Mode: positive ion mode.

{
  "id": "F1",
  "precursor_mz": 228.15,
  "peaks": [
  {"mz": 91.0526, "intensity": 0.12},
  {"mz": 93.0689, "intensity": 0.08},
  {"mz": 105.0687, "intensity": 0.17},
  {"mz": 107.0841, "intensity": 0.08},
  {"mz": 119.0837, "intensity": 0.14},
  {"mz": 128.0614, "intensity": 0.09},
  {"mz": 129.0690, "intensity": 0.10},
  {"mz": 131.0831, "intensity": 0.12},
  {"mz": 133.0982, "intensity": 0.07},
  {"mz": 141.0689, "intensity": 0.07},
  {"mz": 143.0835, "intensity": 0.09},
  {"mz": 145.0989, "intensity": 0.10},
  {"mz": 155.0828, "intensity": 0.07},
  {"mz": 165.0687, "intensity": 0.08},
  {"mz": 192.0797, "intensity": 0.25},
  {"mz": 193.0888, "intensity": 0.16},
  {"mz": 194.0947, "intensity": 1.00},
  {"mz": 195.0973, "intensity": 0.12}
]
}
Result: No formula scored well. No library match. Elutes at 8.5 min.

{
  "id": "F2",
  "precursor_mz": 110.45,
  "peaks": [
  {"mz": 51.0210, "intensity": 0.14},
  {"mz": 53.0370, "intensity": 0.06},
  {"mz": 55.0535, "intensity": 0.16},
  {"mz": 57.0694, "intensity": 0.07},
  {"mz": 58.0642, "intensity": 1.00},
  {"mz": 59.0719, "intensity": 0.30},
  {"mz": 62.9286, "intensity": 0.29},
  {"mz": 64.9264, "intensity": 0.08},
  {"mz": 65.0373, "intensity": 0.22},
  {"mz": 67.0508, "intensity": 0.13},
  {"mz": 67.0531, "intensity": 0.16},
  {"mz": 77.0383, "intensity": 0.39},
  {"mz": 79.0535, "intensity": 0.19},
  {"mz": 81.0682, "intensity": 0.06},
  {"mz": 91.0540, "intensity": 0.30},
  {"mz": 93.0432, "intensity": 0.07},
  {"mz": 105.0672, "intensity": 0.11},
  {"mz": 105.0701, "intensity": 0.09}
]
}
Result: No formula scored well. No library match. Elutes at 8.5 min.

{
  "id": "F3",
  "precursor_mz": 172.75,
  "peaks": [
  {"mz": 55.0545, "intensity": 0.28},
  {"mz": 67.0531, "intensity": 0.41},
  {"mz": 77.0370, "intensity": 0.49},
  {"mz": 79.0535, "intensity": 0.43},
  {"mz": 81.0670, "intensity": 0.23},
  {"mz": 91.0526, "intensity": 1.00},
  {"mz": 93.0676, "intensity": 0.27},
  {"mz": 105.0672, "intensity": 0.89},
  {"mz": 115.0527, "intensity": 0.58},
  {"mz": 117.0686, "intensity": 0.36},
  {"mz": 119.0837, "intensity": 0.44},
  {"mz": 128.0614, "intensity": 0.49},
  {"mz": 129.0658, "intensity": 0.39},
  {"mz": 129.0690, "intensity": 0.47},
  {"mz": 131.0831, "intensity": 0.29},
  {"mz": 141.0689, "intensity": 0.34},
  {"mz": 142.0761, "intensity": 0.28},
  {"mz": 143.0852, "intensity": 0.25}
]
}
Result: No formula scored well. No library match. Elutes at 8.5 min.

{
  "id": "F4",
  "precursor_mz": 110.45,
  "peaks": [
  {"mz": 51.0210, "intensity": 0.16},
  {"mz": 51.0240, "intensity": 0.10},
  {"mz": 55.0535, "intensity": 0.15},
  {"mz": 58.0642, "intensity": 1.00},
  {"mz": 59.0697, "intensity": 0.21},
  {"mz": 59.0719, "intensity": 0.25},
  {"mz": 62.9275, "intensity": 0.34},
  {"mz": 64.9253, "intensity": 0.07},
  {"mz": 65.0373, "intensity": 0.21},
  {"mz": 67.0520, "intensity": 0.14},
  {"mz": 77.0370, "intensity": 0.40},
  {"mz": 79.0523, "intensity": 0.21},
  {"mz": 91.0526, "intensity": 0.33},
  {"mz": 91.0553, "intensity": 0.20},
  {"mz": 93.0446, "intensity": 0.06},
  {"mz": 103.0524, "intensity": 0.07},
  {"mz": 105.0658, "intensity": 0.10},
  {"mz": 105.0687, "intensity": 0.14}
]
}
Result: No formula scored well. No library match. Elutes at 8.5 min.

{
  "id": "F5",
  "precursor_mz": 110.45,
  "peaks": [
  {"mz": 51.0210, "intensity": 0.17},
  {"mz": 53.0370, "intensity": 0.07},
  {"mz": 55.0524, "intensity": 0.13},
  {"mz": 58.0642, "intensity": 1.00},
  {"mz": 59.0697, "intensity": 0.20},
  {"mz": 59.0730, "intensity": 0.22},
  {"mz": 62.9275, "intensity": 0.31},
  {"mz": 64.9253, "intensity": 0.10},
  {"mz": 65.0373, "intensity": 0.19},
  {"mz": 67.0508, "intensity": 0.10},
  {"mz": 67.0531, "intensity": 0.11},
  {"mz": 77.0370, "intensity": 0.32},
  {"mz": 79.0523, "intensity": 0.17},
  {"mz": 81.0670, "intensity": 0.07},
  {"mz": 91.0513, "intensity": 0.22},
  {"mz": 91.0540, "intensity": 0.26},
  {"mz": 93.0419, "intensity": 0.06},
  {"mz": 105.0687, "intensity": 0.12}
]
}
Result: No formula scored well. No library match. Elutes at 8.5 min.

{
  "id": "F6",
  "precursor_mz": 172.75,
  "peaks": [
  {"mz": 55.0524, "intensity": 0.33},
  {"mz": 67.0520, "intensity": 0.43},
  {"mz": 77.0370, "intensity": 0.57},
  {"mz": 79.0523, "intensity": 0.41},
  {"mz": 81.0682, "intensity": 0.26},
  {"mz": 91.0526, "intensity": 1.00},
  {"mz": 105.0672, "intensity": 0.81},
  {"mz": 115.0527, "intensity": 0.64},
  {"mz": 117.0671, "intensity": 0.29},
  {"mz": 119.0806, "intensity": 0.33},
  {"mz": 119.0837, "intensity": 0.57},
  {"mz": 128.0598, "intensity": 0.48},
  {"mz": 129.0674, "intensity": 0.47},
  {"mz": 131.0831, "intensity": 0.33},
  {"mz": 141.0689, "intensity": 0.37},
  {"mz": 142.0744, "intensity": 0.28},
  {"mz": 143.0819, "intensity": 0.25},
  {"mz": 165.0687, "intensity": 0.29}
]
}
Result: No formula scored well. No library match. Elutes at 8.5 min.

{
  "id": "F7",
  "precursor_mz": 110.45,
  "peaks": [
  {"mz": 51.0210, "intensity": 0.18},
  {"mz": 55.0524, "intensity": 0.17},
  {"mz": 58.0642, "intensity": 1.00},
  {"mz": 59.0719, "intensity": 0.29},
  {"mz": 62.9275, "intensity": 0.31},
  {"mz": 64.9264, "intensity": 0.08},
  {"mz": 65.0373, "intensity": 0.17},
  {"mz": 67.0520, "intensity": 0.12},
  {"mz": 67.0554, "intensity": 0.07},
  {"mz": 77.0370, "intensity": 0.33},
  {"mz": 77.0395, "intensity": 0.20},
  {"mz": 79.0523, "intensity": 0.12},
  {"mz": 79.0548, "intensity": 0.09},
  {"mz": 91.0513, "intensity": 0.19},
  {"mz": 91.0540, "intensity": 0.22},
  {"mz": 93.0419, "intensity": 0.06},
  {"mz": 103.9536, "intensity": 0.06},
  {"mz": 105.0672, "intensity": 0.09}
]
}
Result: No formula scored well. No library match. Elutes at 8.5 min.

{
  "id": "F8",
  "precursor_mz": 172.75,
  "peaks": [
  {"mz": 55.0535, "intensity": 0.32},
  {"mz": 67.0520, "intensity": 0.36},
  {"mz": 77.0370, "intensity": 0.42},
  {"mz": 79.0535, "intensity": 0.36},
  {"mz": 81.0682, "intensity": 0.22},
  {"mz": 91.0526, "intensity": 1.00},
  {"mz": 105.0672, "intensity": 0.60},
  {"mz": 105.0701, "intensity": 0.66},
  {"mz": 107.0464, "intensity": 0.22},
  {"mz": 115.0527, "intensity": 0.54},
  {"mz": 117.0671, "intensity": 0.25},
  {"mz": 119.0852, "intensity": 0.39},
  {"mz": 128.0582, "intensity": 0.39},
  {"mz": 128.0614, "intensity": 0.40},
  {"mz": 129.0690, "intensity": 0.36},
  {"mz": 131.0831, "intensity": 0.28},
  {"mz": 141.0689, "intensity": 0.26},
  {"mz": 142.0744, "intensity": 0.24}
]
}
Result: No formula scored well. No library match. Elutes at 8.5 min.

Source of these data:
Species named by the depositors: Water
Method: pre-defined method, reversed-phase LC-HRMS
Material: river water passive sampler extract
